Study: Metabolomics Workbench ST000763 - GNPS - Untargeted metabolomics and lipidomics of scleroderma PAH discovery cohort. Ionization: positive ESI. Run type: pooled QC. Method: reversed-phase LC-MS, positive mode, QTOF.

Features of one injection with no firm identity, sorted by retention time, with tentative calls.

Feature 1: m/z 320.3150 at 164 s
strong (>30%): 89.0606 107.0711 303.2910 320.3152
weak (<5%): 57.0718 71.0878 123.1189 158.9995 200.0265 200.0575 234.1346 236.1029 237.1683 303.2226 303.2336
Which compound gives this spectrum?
[M+NH4]+ of C18H38O3; a weak lead is 2-(2-tetradecoxyethoxy)ethanol, CCCCCCCCCCCCCCOCCOCCO or something close to it.
Fragment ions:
  107.0711 C4H11O3+
  303.2910 C18H39O3+ loss of NH3
  320.3152 precursor
Structure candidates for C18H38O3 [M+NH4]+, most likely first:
  2-(2-tetradecoxyethoxy)ethanol, CCCCCCCCCCCCCCOCCOCCO 62%
  not listed 38%

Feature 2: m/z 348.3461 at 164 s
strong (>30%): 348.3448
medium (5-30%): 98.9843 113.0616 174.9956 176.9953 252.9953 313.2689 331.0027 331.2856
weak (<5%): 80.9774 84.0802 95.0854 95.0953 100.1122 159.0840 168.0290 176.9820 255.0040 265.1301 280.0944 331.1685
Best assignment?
Fragments with one fitting formula: 100.1122 C6H14N+, 95.0854 C7H11+, 84.0802 C5H10N+. Commonly read as 84.0802 (lysine or pipecolate immonium), though other structures fit.

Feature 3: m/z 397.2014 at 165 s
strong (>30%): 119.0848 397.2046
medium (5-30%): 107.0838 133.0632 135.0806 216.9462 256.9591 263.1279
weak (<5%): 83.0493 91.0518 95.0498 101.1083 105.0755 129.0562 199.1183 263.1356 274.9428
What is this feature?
Fragments with one fitting formula: 119.0848 C9H11+, 95.0498 C6H7O+, 83.0493 C5H7O+.

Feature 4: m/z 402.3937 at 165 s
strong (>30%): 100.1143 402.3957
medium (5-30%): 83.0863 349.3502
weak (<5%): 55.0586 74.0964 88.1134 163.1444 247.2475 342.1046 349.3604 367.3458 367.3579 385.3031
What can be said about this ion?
Composition C24H52NO3+; not identified further. A better scan would help confirm this.

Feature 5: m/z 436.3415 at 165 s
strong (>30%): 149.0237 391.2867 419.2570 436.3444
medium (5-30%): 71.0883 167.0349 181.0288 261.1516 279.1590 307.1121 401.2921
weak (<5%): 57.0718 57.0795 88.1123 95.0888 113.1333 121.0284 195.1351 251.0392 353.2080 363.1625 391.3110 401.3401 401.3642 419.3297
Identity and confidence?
Ion C26H46NO4+, likely [M+NH4]+ of C26H42O4; structure open.
Fragment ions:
  113.1333 C8H17+
  149.0237 C8H5O3+
  167.0349 C8H7O4+
  279.1590 C16H23O4+ loss of C10H23N
  391.2867 C24H39O4+ loss of C2H7N
  436.3444 precursor

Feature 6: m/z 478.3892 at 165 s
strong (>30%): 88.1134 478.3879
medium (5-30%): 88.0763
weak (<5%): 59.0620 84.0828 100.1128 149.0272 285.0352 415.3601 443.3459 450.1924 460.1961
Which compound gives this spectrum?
Composition C29H52NO4+; not identified further. A better scan would help confirm this.

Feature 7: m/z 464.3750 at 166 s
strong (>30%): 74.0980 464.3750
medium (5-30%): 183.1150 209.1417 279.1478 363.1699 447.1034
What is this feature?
Ion formula probably C28H50NO4+. A better scan would help confirm this.

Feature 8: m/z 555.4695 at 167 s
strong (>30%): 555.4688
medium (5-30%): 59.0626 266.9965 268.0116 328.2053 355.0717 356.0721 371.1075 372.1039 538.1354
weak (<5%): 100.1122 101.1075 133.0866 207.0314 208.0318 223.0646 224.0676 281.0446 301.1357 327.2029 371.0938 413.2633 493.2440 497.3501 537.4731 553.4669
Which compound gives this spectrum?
Fragments with one fitting formula: 133.0866 C6H13O3+, 100.1122 C6H14N+.

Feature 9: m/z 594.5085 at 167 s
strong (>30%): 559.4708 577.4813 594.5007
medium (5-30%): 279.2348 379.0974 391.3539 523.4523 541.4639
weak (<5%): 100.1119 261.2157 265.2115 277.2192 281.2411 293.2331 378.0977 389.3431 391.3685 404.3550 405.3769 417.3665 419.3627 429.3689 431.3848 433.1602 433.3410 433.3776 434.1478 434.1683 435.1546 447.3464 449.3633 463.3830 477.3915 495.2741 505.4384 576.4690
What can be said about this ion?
Ion C36H68NO5+, likely [M+NH4]+ of C36H64O5; structure open.
Fragment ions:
  449.3633 C28H49O4+ loss of C8H19NO
  523.4523 C36H59O2+ loss of H9NO3
  541.4639 C36H61O3+ loss of 2 H2O + NH3
  559.4708 C36H63O4+ loss of H2O + NH3
  577.4813 C36H65O5+ loss of NH3

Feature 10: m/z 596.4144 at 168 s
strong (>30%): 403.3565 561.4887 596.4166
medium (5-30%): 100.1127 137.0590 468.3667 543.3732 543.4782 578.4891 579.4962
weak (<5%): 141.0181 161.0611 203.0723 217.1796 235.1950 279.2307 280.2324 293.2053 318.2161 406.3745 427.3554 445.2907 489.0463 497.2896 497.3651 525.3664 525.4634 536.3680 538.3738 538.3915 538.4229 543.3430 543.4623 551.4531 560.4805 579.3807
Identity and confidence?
Ion C33H58NO8+, likely [M+NH4]+ of C33H54O8; structure open.

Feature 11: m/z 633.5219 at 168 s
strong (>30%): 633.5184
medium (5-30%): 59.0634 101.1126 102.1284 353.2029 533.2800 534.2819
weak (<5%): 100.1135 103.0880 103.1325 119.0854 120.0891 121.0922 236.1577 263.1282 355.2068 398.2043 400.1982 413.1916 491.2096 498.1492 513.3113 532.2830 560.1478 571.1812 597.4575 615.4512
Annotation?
Ion formula probably C38H69N2O5+. Another ion of the same compound would help confirm this.

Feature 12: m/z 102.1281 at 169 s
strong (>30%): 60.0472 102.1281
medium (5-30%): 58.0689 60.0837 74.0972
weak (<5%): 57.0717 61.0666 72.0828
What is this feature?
Ion formula probably C6H16N+.

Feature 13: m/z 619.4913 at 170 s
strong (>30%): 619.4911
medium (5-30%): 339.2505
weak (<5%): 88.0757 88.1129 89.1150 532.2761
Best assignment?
Ion formula probably C36H68NaO6+. A better scan would help confirm this.
Fragment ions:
  339.2505 C18H36NaO4+
  619.4911 precursor

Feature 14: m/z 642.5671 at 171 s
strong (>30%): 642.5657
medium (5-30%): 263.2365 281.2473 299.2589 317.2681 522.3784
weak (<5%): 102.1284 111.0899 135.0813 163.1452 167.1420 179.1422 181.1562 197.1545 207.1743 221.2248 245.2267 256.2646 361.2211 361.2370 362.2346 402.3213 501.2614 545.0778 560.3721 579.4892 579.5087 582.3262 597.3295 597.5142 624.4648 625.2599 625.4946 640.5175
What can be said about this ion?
Ion formula probably C38H76NO6+.
Fragment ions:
  245.2267 C18H29+
  256.2646 C16H34NO+
  263.2365 C18H31O+
  281.2473 C18H33O2+
  299.2589 C18H35O3+
  317.2681 C18H37O4+
  642.5657 precursor
Structure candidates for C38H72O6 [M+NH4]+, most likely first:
  4,7-di(decanoyloxy)octyl decanoate, CCCCCCCCCC(=O)OCCCC(CCC(C)OC(=O)CCCCCCCCC)OC(=O)CCCCCCCCC 7%
  octyl 9,10-di(hexanoyloxy)octadecanoate, CCCCCCCCOC(=O)CCCCCCCC(OC(=O)CCCCC)C(CCCCCCCC)OC(=O)CCCCC 4%
  not listed 89%

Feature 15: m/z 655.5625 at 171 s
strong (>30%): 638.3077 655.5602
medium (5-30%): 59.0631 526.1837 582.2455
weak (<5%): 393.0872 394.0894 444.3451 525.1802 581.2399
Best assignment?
Ion formula probably C38H75N2O6+. Another ion of the same compound would help confirm this.

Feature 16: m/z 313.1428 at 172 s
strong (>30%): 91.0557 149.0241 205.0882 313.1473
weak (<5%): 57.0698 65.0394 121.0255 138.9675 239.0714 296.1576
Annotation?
Composition C19H21O4+; not identified further. A better scan would help confirm this.
